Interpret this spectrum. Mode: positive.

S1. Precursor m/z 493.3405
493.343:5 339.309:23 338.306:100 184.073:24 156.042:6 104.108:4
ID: Tentative composition C24H50N2O6P+. Confidence 0.63. Observed at 546 s.
Annotated peaks: 493.343 C24H50N2O6P+ precursor | 338.306 C21H40NO2+ | 156.042 C3H11NO4P+
Ranked candidates for C24H49N2O6P [M+H]+: CCCCCCCCC=CCCCCCCCC(=O)OCC(N)COP(=O)(O)OCCNC 26% | none of these 74%

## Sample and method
Sample origin: Dictyonella (sponge)
Material: frozen sponge tissue
Extract: dichloromethane-methanol (1:1)
Setting: Solomon Islands
Method: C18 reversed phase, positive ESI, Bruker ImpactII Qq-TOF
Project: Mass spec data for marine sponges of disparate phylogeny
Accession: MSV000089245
